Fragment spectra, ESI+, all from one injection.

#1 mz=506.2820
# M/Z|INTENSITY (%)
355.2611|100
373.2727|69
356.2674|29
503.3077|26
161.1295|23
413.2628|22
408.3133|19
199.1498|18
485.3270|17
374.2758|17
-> No formula scored well. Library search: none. tR 294 s.

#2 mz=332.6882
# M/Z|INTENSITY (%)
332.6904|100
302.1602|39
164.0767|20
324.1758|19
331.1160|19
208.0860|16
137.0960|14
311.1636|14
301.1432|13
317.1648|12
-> No formula scored well. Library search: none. tR 250 s.

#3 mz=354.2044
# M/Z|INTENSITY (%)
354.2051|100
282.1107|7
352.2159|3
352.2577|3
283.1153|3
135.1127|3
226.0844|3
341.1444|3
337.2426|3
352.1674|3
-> No formula scored well. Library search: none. tR 284 s.

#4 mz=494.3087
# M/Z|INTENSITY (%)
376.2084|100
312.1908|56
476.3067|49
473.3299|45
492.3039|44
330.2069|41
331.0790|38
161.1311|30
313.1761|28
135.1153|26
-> Tentative composition C27H44NO7+. The call may need more than this one scan. tR 279 s.

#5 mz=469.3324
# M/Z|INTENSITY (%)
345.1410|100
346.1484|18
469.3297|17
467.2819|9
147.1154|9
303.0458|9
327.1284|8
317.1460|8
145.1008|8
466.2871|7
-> By mass alone: 147.1154 C11H15+, 145.1008 C11H13+. No formula scored well. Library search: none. tR 261 s.

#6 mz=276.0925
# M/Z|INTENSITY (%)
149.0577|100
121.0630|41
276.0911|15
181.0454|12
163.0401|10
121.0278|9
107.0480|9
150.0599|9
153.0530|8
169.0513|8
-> Tentative composition C15H15O5+. What was isolated is the M+1 isotope of that ion. Confidence 0.55. tR 262 s.

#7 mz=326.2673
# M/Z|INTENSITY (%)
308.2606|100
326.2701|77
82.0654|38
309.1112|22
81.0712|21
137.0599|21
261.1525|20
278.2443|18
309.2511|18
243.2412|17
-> By mass alone: 82.0654 C5H8N+. No formula scored well. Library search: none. tR 249 s.

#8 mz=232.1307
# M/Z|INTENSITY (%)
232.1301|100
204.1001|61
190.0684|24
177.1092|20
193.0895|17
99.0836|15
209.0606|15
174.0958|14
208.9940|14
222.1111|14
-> Precursor loses C2H4 to 204.1001. No formula scored well. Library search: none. tR 295 s.

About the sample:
Species: Mus musculus
Mass spectrometer: maXis
Sample metadata: treatment: normal chow diet; time: 6 months; material: feces; genotype: wild type; extract: ethanol-water (9:1); antibiotics: none; strain: C57Bl/6; method: reverse phase C18, ESI positive, maXis Impact HD
Study: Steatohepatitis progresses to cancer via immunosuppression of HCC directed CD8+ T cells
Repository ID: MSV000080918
